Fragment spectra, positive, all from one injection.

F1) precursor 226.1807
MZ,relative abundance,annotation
70.0664,260,C4H8N+
79.0549,75,C6H7+
87.0442,312,C4H7O2+
91.0544,51,C7H7+
93.0715,109,C7H9+
94.0657,57,C6H8N+
95.0866,49,C7H11+
97.0652,43,C6H9O+
98.0609,999,C5H8NO+
99.0443,51,C5H7O2+
99.0645,95,
105.0337,83,C7H5O+
105.0702,88,C8H9+
107.0867,54,C8H11+
109.1014,48,C8H13+
116.0708,461,C5H10NO2+
117.0677,67,
119.0846,62,C9H11+
121.1013,45,C9H13+
123.0806,170,C8H11O+
124.0798,46,
131.0844,43,C10H11+
133.1038,58,
139.0865,43,
145.0319,44,
149.0597,47,
149.0984,82,
151.1147,104,
163.1092,41,
166.1592,50,C11H20N+
174.9846,71,
184.9689,44,
203.0277,74,
207.1464,63,
208.1344,42,
226.1807,527,precursor
Assignment: Ion C13H24NO2+, likely [M+H]+ of C13H23NO2; structure open. Estimated probability 0.75. It comes off at 188 s.
Structure candidates for C13H23NO2 [M+H]+, most likely first: CC(C)(C)C1=CCN(CCCC(=O)O)CC1 (in silico): 0.11; other: 0.89

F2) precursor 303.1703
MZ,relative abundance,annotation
96.0813,52,C6H10N+
120.0812,83,C8H10N+
121.0885,63,
124.0758,265,C7H10NO+
138.0921,128,C8H12NO+
162.0923,45,C10H12NO+
180.1022,999,C10H14NO2+
181.1050,96,
227.0592,45,
245.0698,113,
Assignment: Tentative composition C17H23N2O3+. Estimated probability 0.53. It comes off at 204 s.

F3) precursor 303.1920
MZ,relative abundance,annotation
84.0814,91,C5H10N+
86.0970,84,C5H12N+
88.0386,68,C3H6NO2+
98.0966,208,C6H12N+
98.9764,68,
117.0699,100,C9H9+
120.0807,88,C8H10N+
121.1015,65,C9H13+
123.0454,62,C7H7O2+
123.0811,69,C8H11O+
125.0604,98,C7H9O2+
137.0599,176,C8H9O2+
140.0474,65,
144.1030,999,C7H14NO2+
144.1394,99,C8H18NO+
145.0661,99,C10H9O+
145.1049,140,
149.0608,86,C9H9O2+
158.9981,67,
163.0766,61,C10H11O2+
177.0488,75,C5H9N2O5+
177.0898,107,C11H13O2+
181.0507,186,
187.0795,65,
215.0623,105,
217.0762,136,
223.0641,59,
227.0953,72,
233.0690,158,
245.0708,60,
247.0902,60,
257.0692,69,
283.1124,67,
285.1078,79,
301.1174,74,
301.2037,72,
Assignment: Ion C14H27N2O5+, likely [M+H]+ of C14H26N2O5; structure open. A better scan would help confirm this. Estimated probability 0.76. It comes off at 162 s.

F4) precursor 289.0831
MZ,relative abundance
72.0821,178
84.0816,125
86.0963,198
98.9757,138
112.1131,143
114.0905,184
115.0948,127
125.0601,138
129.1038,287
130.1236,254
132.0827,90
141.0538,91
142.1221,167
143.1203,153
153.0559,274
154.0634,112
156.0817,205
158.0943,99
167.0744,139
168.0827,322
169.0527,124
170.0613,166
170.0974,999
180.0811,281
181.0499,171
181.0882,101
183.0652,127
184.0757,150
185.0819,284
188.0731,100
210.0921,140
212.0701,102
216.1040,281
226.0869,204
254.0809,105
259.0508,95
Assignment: Likely calcium adduct ion: CaC10H19NO6+. Estimated probability 0.50. It comes off at 147 s.

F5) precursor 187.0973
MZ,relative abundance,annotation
67.0554,74,C5H7+
79.0545,226,C6H7+
81.0709,300,C6H9+
84.9609,78,
86.0602,79,
87.0453,53,C4H7O2+
93.0708,88,C7H9+
95.0501,53,C6H7O+
95.0859,999,C7H11+
105.0451,64,
105.0702,262,C8H9+
123.0809,532,C8H11O+
Assignment: Tentative composition C9H15O4+. A better scan would help confirm this. Estimated probability 0.62. It comes off at 156 s.

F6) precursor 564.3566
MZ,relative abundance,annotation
89.0599,308,C4H9O2+
120.0803,51,
133.0859,511,C6H13O3+
167.0690,52,C9H11O3+
177.1135,215,C8H17O4+
180.1036,85,C10H14NO2+
181.0502,81,C9H9O4+
217.1191,52,
219.1058,57,
221.1376,49,C10H21O5+
249.1123,343,C14H17O4+
250.1171,56,
263.0808,45,
265.1402,66,
266.1174,52,C17H16NO2+
267.1573,999,C15H23O4+
268.1611,136,
281.1384,54,C15H21O5+
283.1494,49,C22H19+
291.1205,67,C16H19O5+
293.1370,49,C16H21O5+
297.1674,52,C16H25O5+
301.0993,73,
301.1321,75,
305.1357,49,
307.1528,190,C17H23O5+
319.1084,122,
319.1516,82,
321.1317,209,
323.1473,328,
324.1456,48,
335.1525,55,
337.1058,58,
436.2069,64,C15H34NO13+
547.3315,93,C24H51O13+
562.2905,45,
Assignment: [M+NH4]+ of C24H50O13; a weak lead is dodecaethylene glycol, OCCOCCOCCOCCOCCOCCOCCOCCOCCOCCOCCOCCO or something close to it. Estimated probability 0.69. It comes off at 199 s.
Structure candidates for C24H50O13 [M+NH4]+, most likely first: dodecaethylene glycol, OCCOCCOCCOCCOCCOCCOCCOCCOCCOCCOCCOCCO: 0.46; other: 0.54

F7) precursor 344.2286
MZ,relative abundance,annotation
84.0811,69,
89.0602,999,C4H9O2+ (*CCOCCO)
105.0341,229,C7H5O+
107.0716,49,C4H11O3+ (*OCCOCCO)
123.0813,45,C8H11O+
125.0612,79,C7H9O2+
133.0874,839,C6H13O3+ (*CCOCCOCCO)
134.0903,132,
141.1033,45,
153.0565,92,
154.0631,69,
163.0764,172,C10H11O2+
167.0695,54,C9H11O3+
170.0945,49,
177.1124,183,C8H17O4+ (*CCOCCOCCOCCO)
181.0515,74,
185.0821,173,C9H13O4+
195.1250,45,
199.0662,98,
201.0500,53,
201.1256,67,
215.0599,63,
217.0733,119,
218.0759,43,
225.0464,97,
243.0558,196,
246.0513,47,
247.0545,107,
250.1091,66,
261.0652,326,
283.1829,55,
306.0419,57,
327.2011,167,C14H31O8+
328.1614,45,
342.1672,69,
342.2035,45,
Assignment: Likely heptaethylene glycol, OCCOCCOCCOCCOCCOCCOCCO (C14H30O8, [M+NH4]+). Estimated probability 0.72. It comes off at 153 s.
Structure candidates for C14H30O8 [M+NH4]+, most likely first: heptaethylene glycol, OCCOCCOCCOCCOCCOCCOCCO: 0.72; other: 0.28

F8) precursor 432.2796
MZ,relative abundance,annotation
87.0452,47,C4H7O2+
89.0602,841,C4H9O2+ (*CCOCCO)
90.0634,42,
133.0864,999,C6H13O3+ (*CCOCCOCCO)
134.0902,62,
177.1132,341,C8H17O4+ (*CCOCCOCCOCCO)
221.1392,42,C10H21O5+ (*CCOCCOCCOCCOCCO)
231.0549,85,
249.0649,81,
415.2547,178,C18H39O10+
Assignment: Likely Nonaethylene glycol, OCCOCCOCCOCCOCCOCCOCCOCCOCCO (C18H38O10, [M+NH4]+). Estimated probability 0.85. It comes off at 178 s.
Structure candidates for C18H38O10 [M+NH4]+, most likely first: Nonaethylene glycol, OCCOCCOCCOCCOCCOCCOCCOCCOCCO: 0.85; other: 0.15

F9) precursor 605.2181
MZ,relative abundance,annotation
164.0724,22,
167.0709,42,C9H11O3+
181.0506,31,C9H9O4+
182.0817,59,
189.0527,17,
219.1017,18,
249.1125,121,
250.1163,39,
256.0496,43,
257.0875,19,C8H17O9+
265.1036,22,
281.1359,30,
291.1205,121,
292.1254,18,
293.1333,19,
307.1519,19,
323.1444,27,
337.1136,21,
337.1624,26,
343.0962,20,C13H20NaO9+
345.1424,94,
346.1427,20,
347.1569,34,C12H27O11+
361.1088,54,
363.1275,42,
365.1382,32,
367.1679,19,C26H23O2+
369.2216,28,
379.1174,74,
381.1342,23,
445.1816,63,
446.1806,18,
464.1945,18,
495.1542,22,C23H27O12+
590.1957,23,
605.2176,999,precursor
Assignment: [M+Na]+ of C28H38O13; a weak lead is Lyoniresinol 9'-glucoside, COc1cc(C2c3c(cc(OC)c(O)c3OC)CC(CO)C2COC2OC(CO)C(O)C(O)C2O)cc(OC)c1O or something close to it. Estimated probability 0.56. It comes off at 188 s.
Structure candidates for C28H38O13 [M+Na]+, most likely first: Lyoniresinol 9'-glucoside, COc1cc(C2c3c(cc(OC)c(O)c3OC)CC(CO)C2COC2OC(CO)C(O)C(O)C2O)cc(OC)c1O: 0.56; other: 0.44

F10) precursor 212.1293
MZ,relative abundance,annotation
81.0688,79,C6H9+
91.0543,103,C7H7+
93.0697,86,C7H9+
94.0653,108,C6H8N+
95.0498,80,C6H7O+
96.0801,205,C6H10N+
105.0352,200,C7H5O+
105.0719,90,
106.0657,100,C7H8N+
107.0518,61,
107.0843,83,C8H11+
109.0651,99,C7H9O+
110.0600,127,C6H8NO+
110.0962,78,C7H12N+
122.0620,90,
122.0956,78,C8H12N+
123.0681,114,
124.0767,999,C7H10NO+
125.0815,142,
126.0899,82,C7H12NO+
133.0166,75,
136.0766,198,C8H10NO+
137.0850,140,
138.0918,973,C8H12NO+
140.1066,92,C8H14NO+
148.1120,73,C10H14N+
149.0600,122,C9H9O2+
150.0630,73,
151.1016,137,
152.0718,63,C8H10NO2+
165.0753,94,
166.1235,208,C10H16NO+
176.1066,68,C11H14NO+
181.0679,73,
209.0598,109,
212.1319,79,
Assignment: Ion C11H18NO3+, likely [M+H]+ of C11H17NO3; structure open. Estimated probability 0.85. It comes off at 173 s.

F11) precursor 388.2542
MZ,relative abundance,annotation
87.0445,42,C4H7O2+
89.0603,999,C4H9O2+ (*CCOCCO)
90.0633,43,
120.0828,42,
133.0867,837,C6H13O3+ (*CCOCCOCCO)
134.0908,70,
177.1126,300,C8H17O4+ (*CCOCCOCCOCCO)
205.0916,46,
221.1378,56,
371.2272,158,C16H35O9+
Assignment: Likely Octaethylene glycol, OCCOCCOCCOCCOCCOCCOCCOCCO (C16H34O9, [M+NH4]+). Estimated probability 0.87. It comes off at 168 s.
Structure candidates for C16H34O9 [M+NH4]+, most likely first: Octaethylene glycol, OCCOCCOCCOCCOCCOCCOCCOCCO: 0.87; other: 0.13

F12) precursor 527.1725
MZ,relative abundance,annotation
153.0547,88,C8H9O3+
181.0495,999,C9H9O4+
182.0532,109,
185.0811,223,C9H13O4+
199.0602,49,C9H11O5+
325.0909,63,C15H17O8+
Assignment: [M+H]+ of C24H30O13; a weak lead is COc1cc(C(=O)OCC2OC(Oc3cc(OC)c(OC)c(OC)c3)C(O)C(O)C2O)cc(OC)c1O or something close to it. Estimated probability 0.53. It comes off at 222 s.
Structure candidates for C24H30O13 [M+H]+, most likely first: COc1cc(C(=O)OCC2OC(Oc3cc(OC)c(OC)c(OC)c3)C(O)C(O)C2O)cc(OC)c1O: 0.12; COc1cc(OC)c(OC2OC(COC(=O)c3cc(OC)c(O)c(OC)c3)C(O)C(O)C2O)c(OC)c1 (in silico): 0.04; other: 0.84

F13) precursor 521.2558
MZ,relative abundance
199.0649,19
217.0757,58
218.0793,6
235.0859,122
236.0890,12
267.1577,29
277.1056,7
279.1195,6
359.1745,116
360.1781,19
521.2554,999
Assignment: Tentative composition C22H42NaO12+. Another ion of the same compound would help confirm this. It comes off at 182 s.

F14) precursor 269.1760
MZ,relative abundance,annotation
81.0700,296,C6H9+
93.0707,361,C7H9+
95.0862,375,C7H11+
105.0709,564,C8H9+
107.0858,512,C8H11+
109.0651,203,C7H9O+
109.1011,272,C8H13+
119.0859,318,C9H11+
121.1016,304,C9H13+
123.0809,234,C8H11O+
133.1012,791,C10H13+
135.0820,515,C9H11O+
145.1013,292,C11H13+
147.1172,447,C11H15+
149.0985,330,
149.1338,400,C11H17+
159.1183,280,C12H15+
161.1096,262,
163.1484,269,C12H19+
173.1062,395,
173.1339,309,C13H17+
175.1179,376,
177.0450,299,
179.1072,605,C11H15O2+
191.1446,245,C13H19O+
193.1234,229,C12H17O2+
199.0665,223,
203.1194,237,
217.0758,526,
219.1117,666,
233.1559,263,C15H21O2+
243.0530,260,
251.1769,254,
261.0647,255,
267.1215,999,
267.1571,454,
Assignment: Tentative composition C15H25O4+. Estimated probability 0.77. It comes off at 158 s.
Structure candidates for C15H24O4 [M+H]+, most likely first: Deoxydihydro-artemisinin, CC1CCC2C(C)C(O)OC3OC4(C)CCC1C32O4: 0.22; other: 0.78

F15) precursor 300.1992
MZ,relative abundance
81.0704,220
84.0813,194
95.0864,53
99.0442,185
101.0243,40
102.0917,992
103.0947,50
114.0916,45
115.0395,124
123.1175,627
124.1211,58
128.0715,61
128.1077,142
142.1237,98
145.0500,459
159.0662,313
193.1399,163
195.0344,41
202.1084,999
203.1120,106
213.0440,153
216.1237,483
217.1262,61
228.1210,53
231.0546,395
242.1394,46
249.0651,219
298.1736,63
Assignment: Likely magnesium adduct ion: MgC12H31NO4Na+. Estimated probability 0.56. It comes off at 176 s.

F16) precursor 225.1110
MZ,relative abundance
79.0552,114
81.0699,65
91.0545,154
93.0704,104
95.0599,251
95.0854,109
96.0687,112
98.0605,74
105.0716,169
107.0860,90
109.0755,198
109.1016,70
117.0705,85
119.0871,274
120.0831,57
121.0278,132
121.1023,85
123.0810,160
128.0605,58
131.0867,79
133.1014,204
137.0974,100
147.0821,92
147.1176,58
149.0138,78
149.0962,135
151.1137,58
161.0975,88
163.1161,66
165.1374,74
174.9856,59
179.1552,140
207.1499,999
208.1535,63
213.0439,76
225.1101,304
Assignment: Tentative composition C10H18NaO4+. A better scan would help confirm this. It comes off at 180 s.

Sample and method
Organism: Homo sapiens
Instrument: impact
Material: Urine
Method: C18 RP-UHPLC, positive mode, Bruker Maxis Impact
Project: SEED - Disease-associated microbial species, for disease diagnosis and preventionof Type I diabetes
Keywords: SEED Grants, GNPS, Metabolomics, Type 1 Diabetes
